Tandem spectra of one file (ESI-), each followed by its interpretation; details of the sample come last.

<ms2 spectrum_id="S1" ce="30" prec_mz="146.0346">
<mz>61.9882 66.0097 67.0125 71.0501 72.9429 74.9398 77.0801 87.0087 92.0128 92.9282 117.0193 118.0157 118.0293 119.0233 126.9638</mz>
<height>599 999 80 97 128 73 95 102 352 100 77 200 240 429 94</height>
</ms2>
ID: Tentative composition C7H4N3O-. The spectrum may be mixed. Eluted at 1.5 min.

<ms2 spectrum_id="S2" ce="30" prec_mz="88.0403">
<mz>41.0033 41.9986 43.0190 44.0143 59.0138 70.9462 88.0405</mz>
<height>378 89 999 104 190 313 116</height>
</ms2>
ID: Losses from the precursor: CH3NO to 43.0190. Low-mass fragments fit 59.0138 C2H3O2-, 43.0190 C2H3O-, 41.0033 C2HO-. The spectrum may be mixed. Eluted at 1.5 min.

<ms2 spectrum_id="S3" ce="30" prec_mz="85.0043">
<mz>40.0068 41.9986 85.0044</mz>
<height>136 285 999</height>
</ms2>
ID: Tentative composition C2HN2O2-. Estimated probability 0.77. The spectrum may be mixed. Eluted at 1.5 min.
Annotated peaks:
- 41.9986 = CNO-
- 85.0044 = C2HN2O2- (precursor)

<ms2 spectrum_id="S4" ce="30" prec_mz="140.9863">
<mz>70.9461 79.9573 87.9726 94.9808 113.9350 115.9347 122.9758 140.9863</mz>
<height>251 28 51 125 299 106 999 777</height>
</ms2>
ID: Tentative composition C2H5O5S-. Likely class: Organic sulfonic acids and derivatives. Estimated probability 0.80. Eluted at 1.5 min.
Annotated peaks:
- 94.9808 = CH3O3S-
- 122.9758 = C2H3O4S-
- 140.9863 = C2H5O5S- (precursor)

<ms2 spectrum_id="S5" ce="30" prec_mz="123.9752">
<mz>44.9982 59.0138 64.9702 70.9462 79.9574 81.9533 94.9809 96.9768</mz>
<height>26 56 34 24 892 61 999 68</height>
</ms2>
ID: Likely inorganic or metal-containing ion. Estimated probability 0.80. The spectrum may be mixed. Eluted at 1.5 min.

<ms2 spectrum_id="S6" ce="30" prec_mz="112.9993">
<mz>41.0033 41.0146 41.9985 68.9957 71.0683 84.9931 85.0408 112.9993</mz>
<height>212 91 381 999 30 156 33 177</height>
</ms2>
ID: Ion C3HN2O3-, likely [M-H]- of C3H2N2O3; structure open. The spectrum may be mixed. Eluted at 1.5 min.

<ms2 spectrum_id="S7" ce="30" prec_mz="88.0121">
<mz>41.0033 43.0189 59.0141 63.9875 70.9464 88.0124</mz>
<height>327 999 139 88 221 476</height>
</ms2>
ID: Ion C3H3O3-, likely [M-H]- of C3H4O3; structure open. What was isolated is the M+1 isotope of that ion. Estimated probability 0.92. Eluted at 1.5 min.

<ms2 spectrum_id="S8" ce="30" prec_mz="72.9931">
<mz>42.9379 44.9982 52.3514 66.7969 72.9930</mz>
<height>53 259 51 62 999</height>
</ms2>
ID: Ion formula C2HO3-; adduct and structure open. A better scan would help confirm this. Estimated probability 0.98. The spectrum may be mixed. Eluted at 1.6 min.
Annotated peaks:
- 44.9982 = CHO2-
- 72.9930 = C2HO3- (precursor)
Structure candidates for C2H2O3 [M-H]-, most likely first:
- glyoxylate, O=CC(=O)O (0.27)
- other (0.73)

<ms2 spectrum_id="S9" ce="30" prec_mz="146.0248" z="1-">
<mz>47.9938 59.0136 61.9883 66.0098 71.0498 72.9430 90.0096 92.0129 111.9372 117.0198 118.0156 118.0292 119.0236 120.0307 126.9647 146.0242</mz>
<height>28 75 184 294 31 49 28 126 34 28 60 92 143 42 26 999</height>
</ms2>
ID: Tentative composition C8H4NO2-. Eluted at 1.6 min.

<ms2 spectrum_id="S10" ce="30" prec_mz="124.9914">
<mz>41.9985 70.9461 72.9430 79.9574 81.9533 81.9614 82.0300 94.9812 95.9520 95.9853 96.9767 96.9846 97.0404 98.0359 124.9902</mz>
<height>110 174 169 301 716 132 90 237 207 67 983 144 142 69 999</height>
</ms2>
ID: Ion formula C2H5O4S-; adduct and structure open. The spectrum may be mixed. Eluted at 1.6 min.

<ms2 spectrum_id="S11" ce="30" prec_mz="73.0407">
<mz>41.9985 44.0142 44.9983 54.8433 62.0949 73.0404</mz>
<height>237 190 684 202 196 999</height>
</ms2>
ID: Tentative composition C2H5N2O-. The spectrum may be mixed. Eluted at 1.6 min.

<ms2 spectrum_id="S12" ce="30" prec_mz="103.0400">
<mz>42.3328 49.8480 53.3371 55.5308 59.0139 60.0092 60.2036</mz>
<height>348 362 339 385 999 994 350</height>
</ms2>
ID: Ion formula C4H7O3-; adduct and structure open. A better scan would help confirm this. Some main peaks are unassigned, so the spectrum may be mixed. The spectrum may be mixed. Eluted at 1.7 min.

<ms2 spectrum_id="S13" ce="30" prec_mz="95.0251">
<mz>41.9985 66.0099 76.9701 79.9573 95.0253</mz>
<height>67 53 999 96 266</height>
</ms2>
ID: Tentative composition C4H3N2O-. This spectrum alone may not be enough to confirm it. The spectrum may be mixed. Eluted at 1.7 min.

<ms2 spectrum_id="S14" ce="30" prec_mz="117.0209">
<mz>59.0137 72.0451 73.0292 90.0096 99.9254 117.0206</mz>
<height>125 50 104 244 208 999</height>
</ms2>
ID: Losses from the precursor: HCN to 90.0096. Low-mass fragments fit 73.0292 C3H5O2-, 59.0137 C2H3O2-. The spectrum may be mixed. Eluted at 1.8 min.

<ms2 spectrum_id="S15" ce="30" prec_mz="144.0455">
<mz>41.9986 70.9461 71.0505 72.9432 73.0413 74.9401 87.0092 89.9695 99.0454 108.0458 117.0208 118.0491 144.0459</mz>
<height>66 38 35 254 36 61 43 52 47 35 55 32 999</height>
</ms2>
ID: Unassigned. Eluted at 1.9 min.

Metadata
MS platform: Thermo Orbitrap Exploris 120
Sample: run type: pooled QC; material: Tumor cells; chromatography: HILIC; ACQUITY UPLC BEH Amide (150 x 2.1 mm, 1.7 μm)
Title: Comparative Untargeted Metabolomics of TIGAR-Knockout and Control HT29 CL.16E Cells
